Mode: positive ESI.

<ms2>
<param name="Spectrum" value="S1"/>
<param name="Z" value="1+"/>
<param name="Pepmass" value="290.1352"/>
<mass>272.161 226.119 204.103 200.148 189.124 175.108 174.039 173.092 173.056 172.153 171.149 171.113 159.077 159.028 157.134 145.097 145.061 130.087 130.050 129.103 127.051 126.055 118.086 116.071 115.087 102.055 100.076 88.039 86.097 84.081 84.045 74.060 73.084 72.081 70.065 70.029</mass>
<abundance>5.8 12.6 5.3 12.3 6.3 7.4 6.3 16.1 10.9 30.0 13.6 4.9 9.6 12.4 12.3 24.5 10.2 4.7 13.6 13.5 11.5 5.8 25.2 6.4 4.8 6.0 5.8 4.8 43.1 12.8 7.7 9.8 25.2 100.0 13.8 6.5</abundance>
<assignment>"" "C10H16N3O3+ (loss of CH2O2 + H2O)" "" "" "C8H17N2O3+" "C7H15N2O3+" "C6H8NO5+" "C7H13N2O3+" "C6H9N2O4+" "" "C9H19N2O+" "C8H15N2O2+" "C6H11N2O3+" "C4H5N3O4+•" "C8H17N2O+" "C6H13N2O2+" "C5H9N2O3+" "C6H12NO2+" "C5H8NO3+" "C6H13N2O+" "C5H7N2O2+" "C6H8NO2+" "C5H12NO2+" "C5H10NO2+" "C5H11N2O+" "C4H8NO2+" "C5H10NO+" "C3H6NO2+" "C5H12N+" "C5H10N+" "C4H6NO+" "C3H8NO+" "" "C4H10N+" "C4H8N+" "C3H4NO+"</assignment>
</ms2>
Tentatively Asp-Gly-Val, CC(C)C(NC(=O)CNC(=O)C(N)CC(=O)O)C(=O)O or a related isomer (C11H19N3O6, [M+H]+). (p = 0.50). Retention time: 27 s.
Chance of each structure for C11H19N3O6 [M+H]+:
- Asp-Gly-Val, CC(C)C(NC(=O)CNC(=O)C(N)CC(=O)O)C(=O)O, p=0.40
- Gly-Asp-Val, CC(C)C(NC(=O)C(CC(=O)O)NC(=O)CN)C(=O)O, p=0.04
- none of these, p=0.56

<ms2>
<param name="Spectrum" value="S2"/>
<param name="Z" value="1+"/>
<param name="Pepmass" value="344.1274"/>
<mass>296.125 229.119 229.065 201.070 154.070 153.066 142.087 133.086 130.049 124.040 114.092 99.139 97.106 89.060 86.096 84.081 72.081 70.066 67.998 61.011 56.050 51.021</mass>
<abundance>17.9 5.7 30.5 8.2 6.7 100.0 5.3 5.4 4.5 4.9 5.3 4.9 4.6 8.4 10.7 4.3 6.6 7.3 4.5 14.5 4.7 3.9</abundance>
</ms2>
Precursor loses CH4S to 296.125. Low-mass fragments fit 153.066 C7H9N2O2+, 133.086 C6H13O3+, 114.092 C6H12NO+, 89.060 C4H9O2+, 86.096 C5H12N+, 72.081 C4H10N+, 70.066 C4H8N+. Ranked ion formulas (unconfirmed): C14H22N3O5S+ (75% of fragment height). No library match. Retention time: 82 s.

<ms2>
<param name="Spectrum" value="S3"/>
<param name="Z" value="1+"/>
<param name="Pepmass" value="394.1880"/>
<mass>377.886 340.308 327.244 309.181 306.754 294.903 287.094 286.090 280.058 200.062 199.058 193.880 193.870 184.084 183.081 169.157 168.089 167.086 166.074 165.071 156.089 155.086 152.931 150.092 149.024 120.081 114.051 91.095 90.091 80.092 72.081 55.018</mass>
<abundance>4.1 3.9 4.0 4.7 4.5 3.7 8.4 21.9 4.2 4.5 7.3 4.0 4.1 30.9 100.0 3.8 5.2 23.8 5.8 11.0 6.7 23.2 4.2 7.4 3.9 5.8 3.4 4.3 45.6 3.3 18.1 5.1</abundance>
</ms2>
Low-mass fragments fit 165.071 C13H9+, 155.086 C12H11+, 150.092 C9H12NO+, 120.081 C8H10N+, 90.091 C4H12NO+, 72.081 C4H10N+. No confident formula. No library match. Retention time: 69 s.

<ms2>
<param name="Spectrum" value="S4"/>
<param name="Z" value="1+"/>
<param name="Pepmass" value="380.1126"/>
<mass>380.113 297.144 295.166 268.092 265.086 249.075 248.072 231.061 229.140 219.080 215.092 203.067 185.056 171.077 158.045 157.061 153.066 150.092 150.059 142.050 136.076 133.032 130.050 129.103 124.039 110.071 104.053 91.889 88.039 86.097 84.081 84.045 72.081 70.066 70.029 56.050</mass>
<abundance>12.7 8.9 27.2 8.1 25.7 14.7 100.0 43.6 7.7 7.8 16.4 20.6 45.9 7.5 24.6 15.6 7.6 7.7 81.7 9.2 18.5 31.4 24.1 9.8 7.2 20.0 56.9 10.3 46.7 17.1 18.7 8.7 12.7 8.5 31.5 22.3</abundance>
<assignment>"C13H22N3O8S+ precursor" "" "" "C11H14N3O5+" "C9H17N2O5S+" "" "" "C8H11N2O6+" "" "C8H15N2O3S+" "C10H15O5+" "C7H11N2O5+" "C7H9N2O4+" "C7H11N2O3+" "C6H8NO4+" "C6H9N2O3+" "C7H9N2O2+" "C9H12NO+" "C5H12NO2S+" "C6H8NO3+" "C8H10NO+" "C5H9O2S+" "C5H8NO3+" "C6H13N2O+" "" "C5H8N3+" "C4H10NS+" "" "C3H6NO2+" "C5H12N+" "C5H10N+" "C4H6NO+" "C4H10N+" "C4H8N+" "C3H4NO+" "C3H6N+"</assignment>
</ms2>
Tentatively Met-Asp-Asp, CSCCC(N)C(=O)NC(CC(=O)O)C(=O)NC(CC(=O)O)C(=O)O or a related isomer (C13H21N3O8S, [M+H]+). (p = 0.50). Retention time: 28 s.

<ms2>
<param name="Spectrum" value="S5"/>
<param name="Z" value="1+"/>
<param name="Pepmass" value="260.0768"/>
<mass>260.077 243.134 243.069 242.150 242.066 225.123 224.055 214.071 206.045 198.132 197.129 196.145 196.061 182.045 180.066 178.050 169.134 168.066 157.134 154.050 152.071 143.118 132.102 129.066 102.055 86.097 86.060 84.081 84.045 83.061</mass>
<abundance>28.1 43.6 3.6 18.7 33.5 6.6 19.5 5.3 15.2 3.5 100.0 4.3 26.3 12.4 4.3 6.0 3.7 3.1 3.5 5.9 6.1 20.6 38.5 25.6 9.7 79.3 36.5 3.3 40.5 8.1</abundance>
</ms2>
Precursor loses H2O to 242.066, 2 H2O to 224.055, CH2O2 + H2O to 196.061, C6H8O6 to 84.045. Low-mass fragments fit 154.050 C7H8NO3+, 152.071 C8H10NO2+, 129.066 C5H9N2O2+, 102.055 C4H8NO2+, 86.097 C5H12N+, 86.060 C4H8NO+, 84.045 C4H6NO+, 83.061 C4H7N2+. No confident formula. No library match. Retention time: 33 s.

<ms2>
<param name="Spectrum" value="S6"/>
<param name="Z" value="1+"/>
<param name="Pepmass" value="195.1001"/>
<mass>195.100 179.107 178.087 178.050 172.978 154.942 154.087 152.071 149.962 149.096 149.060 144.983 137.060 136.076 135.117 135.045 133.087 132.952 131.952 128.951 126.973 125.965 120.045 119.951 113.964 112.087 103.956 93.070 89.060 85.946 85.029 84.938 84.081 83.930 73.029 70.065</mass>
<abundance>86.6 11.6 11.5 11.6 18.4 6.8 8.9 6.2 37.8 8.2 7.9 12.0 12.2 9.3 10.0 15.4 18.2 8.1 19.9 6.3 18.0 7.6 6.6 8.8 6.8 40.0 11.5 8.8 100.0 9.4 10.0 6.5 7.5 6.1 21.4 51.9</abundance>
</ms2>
Low-mass fragments fit 154.087 C8H12NO2+, 152.071 C8H10NO2+, 149.096 C10H13O+, 137.060 C8H9O2+, 136.076 C8H10NO+, 133.087 C6H13O3+, 112.087 C5H10N3+, 93.070 C7H9+, 89.060 C4H9O2+, 85.029 C4H5O2+, 84.081 C5H10N+, 73.029 C3H5O2+, 70.065 C4H8N+. No confident formula. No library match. Retention time: 46 s.

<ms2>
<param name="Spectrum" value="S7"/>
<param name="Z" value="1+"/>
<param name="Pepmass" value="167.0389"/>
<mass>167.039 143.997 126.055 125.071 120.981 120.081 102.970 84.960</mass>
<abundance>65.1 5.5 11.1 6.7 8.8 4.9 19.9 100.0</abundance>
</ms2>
Ion formula probably C6H7N4S+. This spectrum alone may not be enough to confirm it. Some main peaks are unassigned, so the spectrum may be mixed. Retention time: 114 s.

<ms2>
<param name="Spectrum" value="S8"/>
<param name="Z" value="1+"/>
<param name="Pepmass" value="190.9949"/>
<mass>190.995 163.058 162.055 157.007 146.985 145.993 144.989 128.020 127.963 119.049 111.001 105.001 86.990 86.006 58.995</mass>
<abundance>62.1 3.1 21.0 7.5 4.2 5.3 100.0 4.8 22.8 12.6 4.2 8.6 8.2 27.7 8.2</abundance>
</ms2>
Precursor loses CH2O2 to 144.989. Ranked ion formulas (unconfirmed): C5H7N2O2S2+ (62% of fragment height). If right, neutral C5H6N2O2S2, [M+H]+. Under C5H7N2O2S2+: main product ions: 157.007 C5H5N2O2S+, 144.989 C4H5N2S2+, 127.963 C4H2NS2+, 111.001 C4H3N2S+, 105.001 C3H5O2S+, 86.990 C3H3OS+, 86.006 C3H4NS+, 58.995 C2H3S+. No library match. Retention time: 118 s.

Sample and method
Species: Homo sapiens
Acquired on: Q Exactive
Preparation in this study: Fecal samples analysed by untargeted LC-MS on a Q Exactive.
Clinical group: inflammatory bowel disease
Material: feces
Dataset: IBD Stool Samples Metabolomics
Accession: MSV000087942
